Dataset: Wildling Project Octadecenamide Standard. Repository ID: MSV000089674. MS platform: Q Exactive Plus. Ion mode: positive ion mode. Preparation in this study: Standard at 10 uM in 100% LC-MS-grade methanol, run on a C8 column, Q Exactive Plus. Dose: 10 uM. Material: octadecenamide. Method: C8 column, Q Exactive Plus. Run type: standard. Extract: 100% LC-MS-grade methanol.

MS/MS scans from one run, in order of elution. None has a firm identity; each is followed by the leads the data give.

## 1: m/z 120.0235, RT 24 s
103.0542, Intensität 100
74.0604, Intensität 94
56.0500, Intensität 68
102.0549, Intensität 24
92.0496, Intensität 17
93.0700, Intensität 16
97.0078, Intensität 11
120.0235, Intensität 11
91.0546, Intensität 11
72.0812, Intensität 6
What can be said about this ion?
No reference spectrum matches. No confident formula. Small ions: 56.0500 C3H6N+.

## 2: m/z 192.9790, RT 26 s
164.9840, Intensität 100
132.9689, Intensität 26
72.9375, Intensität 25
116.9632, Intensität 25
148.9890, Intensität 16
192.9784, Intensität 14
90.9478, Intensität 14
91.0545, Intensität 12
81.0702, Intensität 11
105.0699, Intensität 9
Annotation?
Likely iron adduct ion: FeC4H9O5+. Estimated probability 0.93.

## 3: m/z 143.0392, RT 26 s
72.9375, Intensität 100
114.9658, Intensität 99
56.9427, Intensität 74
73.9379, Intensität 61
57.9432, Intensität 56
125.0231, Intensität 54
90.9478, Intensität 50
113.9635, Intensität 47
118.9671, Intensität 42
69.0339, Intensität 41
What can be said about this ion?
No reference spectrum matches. No confident formula. Small ions: 69.0339 C4H5O+.

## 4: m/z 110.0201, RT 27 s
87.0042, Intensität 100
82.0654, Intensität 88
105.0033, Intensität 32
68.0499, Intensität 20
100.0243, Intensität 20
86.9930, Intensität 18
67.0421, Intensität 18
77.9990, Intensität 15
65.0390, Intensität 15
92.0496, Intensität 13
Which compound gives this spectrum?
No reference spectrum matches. No confident formula. Small ions: 65.0390 C5H5+.

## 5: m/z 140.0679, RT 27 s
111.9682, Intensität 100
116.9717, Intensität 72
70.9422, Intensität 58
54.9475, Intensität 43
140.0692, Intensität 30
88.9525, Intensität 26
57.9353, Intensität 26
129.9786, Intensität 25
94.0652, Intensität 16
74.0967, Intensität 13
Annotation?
Ion formula probably C5H11NNaO2+. This spectrum alone may not be enough to confirm it. Some main peaks are unassigned, so the spectrum may be mixed.

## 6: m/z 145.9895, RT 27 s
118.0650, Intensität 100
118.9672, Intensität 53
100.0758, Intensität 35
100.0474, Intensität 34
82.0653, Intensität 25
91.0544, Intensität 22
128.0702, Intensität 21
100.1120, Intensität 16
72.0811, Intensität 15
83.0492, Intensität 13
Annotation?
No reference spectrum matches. No confident formula.

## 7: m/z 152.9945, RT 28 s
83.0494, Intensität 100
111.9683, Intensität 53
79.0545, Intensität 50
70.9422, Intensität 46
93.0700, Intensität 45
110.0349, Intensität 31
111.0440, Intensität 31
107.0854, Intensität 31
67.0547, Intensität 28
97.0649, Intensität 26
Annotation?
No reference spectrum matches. No confident formula.

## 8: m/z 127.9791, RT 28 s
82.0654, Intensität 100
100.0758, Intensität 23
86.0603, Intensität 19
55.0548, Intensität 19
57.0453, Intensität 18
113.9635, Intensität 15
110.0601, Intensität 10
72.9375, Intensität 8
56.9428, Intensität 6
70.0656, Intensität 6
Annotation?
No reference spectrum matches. No confident formula.

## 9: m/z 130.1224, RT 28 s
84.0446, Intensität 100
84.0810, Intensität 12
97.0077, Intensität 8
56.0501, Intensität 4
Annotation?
Ion formula probably C7H16NO+. Some main peaks are unassigned, so the spectrum may be mixed.

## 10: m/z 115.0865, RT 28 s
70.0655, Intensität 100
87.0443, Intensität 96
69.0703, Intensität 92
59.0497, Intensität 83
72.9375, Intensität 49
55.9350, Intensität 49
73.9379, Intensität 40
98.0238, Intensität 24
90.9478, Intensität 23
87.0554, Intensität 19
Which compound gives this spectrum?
C5H11N2O+; most likely C5H10N2O as [M+H]+. No structure assigned.

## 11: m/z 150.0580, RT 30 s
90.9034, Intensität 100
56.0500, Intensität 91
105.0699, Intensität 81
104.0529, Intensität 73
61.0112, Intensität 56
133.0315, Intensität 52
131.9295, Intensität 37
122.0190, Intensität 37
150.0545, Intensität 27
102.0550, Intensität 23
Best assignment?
Tentatively Methionine, CSCCC(N)C(=O)O (C5H11NO2S, [M+H]+). Class: Carboxylic acids and derivatives. Estimated probability 0.54.
Peak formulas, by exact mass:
- 56.0500: C3H6N+ (C2H6O2S lost)
- 61.0112: C2H5S+ (C3H7NO2 lost)
- 102.0550: C4H8NO2+ (CH4S lost)
- 104.0529: C4H10NS+ (CH2O2 lost)
- 133.0315: C5H9O2S+ (NH3 lost)
Chance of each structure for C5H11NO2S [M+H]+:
- 0.54 Methionine, CSCCC(N)C(=O)O
- 0.46 none of these

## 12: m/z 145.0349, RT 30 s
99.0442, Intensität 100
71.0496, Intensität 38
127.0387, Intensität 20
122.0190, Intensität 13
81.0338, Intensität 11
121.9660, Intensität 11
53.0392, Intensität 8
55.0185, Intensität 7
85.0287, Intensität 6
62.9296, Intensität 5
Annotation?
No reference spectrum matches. No confident formula.

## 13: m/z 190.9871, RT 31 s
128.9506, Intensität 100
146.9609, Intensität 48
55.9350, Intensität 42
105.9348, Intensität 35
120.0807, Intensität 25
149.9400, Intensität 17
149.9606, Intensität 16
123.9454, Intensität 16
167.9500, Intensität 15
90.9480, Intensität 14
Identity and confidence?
Reads as inorganic or metal-containing ion. Estimated probability 0.80.

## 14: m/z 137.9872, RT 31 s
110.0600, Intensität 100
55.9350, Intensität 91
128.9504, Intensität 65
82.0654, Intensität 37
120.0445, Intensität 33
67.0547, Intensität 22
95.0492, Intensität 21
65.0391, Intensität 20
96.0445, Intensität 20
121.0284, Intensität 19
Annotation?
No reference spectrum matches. No confident formula.

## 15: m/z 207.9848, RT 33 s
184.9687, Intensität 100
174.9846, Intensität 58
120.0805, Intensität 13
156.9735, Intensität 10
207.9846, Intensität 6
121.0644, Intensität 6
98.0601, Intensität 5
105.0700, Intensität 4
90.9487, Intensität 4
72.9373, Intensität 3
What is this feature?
Reads as inorganic or metal-containing ion. Estimated probability 0.80.

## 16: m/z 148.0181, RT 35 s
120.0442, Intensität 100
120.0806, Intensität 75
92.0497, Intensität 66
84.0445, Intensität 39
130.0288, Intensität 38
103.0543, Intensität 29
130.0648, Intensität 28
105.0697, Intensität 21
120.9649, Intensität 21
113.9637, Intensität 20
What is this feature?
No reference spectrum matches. No confident formula.

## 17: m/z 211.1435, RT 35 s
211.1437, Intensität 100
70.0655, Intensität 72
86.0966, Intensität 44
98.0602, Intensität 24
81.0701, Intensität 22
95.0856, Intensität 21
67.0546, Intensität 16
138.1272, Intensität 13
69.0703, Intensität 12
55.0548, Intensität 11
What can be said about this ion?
Likely Cyclo(proline-leucine), CC(C)CC1NC(=O)C2CCCN2C1=O or a close isomer (C11H18N2O2, [M+H]+). Class: Carboxylic acids and derivatives. Estimated probability 0.82.
Peak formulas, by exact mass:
- 55.0548: C4H7+ (C7H12N2O2 lost)
- 67.0546: C5H7+ (C6H12N2O2 lost)
- 69.0703: C5H9+ (C6H10N2O2 lost)
- 70.0655: C4H8N+ (C7H11NO2 lost)
- 81.0701: C6H9+ (C5H10N2O2 lost)
- 86.0966: C5H12N+ (C6H7NO2 lost)
- 95.0856: C7H11+ (C4H8N2O2 lost)
- 98.0602: C5H8NO+ (C6H11NO lost)
- 138.1272: C9H16N+ (C2H3NO2 lost)
- 211.1437: C11H19N2O2+ (precursor)
Chance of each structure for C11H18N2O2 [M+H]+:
- 0.48 Cyclo(proline-leucine), CC(C)CC1NC(=O)C2CCCN2C1=O
- 0.52 none of these

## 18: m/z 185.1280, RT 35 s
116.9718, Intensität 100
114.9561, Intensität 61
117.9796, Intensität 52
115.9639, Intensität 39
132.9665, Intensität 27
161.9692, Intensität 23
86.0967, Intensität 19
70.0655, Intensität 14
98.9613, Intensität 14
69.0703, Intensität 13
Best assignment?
Ion formula probably C9H17N2O2+. This spectrum alone may not be enough to confirm it. Some main peaks are unassigned, so the spectrum may be mixed.

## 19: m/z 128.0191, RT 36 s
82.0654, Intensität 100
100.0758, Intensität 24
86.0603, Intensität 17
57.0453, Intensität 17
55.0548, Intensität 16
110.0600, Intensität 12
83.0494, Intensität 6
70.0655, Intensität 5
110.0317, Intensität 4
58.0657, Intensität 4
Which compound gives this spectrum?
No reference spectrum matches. No confident formula. Small ions: 57.0453 C2H5N2+.

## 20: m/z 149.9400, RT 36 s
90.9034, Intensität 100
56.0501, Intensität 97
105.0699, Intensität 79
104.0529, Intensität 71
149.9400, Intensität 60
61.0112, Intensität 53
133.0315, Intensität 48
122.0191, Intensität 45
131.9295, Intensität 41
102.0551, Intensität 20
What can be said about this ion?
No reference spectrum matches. No confident formula. Precursor loses H2O to 131.9295.

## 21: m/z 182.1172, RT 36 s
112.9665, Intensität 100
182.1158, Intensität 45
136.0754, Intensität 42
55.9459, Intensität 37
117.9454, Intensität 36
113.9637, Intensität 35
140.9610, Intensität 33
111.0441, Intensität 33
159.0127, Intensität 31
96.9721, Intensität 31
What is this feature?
C10H16NO2+; most likely C10H15NO2 as [M+H]+. No structure assigned. Some main peaks are unassigned, so the spectrum may be mixed.

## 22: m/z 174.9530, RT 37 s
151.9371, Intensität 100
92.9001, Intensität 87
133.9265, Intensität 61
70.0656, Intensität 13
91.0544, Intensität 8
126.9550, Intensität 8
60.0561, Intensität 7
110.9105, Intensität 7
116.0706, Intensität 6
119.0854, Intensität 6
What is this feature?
Reads as inorganic or metal-containing ion. Estimated probability 0.80.

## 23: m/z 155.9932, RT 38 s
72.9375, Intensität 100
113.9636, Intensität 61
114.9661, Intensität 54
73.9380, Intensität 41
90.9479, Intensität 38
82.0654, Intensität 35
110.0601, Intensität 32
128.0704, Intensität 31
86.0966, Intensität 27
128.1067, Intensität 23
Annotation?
Reads as inorganic or metal-containing ion. Estimated probability 0.80.

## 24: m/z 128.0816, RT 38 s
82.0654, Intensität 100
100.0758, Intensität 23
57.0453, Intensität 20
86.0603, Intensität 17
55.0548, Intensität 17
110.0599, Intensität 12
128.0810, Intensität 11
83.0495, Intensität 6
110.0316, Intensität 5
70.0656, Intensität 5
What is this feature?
The ion is C5H10N3O+.

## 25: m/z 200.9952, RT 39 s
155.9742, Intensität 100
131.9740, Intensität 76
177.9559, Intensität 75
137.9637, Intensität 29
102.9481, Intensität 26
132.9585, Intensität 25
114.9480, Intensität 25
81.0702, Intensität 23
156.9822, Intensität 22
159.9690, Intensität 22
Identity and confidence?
Reads as inorganic or metal-containing ion. Estimated probability 0.80.

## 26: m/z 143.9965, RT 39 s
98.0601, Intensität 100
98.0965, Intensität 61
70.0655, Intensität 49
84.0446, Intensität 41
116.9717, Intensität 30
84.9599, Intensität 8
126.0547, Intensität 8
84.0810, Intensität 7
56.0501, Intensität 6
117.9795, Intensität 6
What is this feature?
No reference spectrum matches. No confident formula.

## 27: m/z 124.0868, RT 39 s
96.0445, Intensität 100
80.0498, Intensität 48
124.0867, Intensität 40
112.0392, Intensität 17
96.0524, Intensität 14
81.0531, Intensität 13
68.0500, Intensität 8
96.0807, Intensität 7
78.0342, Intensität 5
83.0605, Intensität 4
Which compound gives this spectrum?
C6H10N3+; most likely C6H9N3 as [M+H]+. No structure assigned.

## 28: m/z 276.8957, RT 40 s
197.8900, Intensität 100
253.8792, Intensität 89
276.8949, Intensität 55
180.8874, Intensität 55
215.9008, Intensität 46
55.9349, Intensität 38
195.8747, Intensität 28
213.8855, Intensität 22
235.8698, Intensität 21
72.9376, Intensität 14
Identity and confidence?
Reads as inorganic or metal-containing ion. Estimated probability 0.80.

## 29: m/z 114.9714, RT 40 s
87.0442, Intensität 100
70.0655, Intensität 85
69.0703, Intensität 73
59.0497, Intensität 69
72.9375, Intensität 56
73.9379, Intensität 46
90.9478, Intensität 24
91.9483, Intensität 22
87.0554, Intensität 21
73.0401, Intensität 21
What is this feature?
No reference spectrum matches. No confident formula.

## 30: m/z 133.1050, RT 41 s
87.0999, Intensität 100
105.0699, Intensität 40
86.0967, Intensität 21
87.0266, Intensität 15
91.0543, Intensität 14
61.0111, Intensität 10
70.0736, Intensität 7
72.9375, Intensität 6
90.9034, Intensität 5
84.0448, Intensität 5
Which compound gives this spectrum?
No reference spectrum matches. No confident formula. Precursor loses CH2O2 to 87.0999.
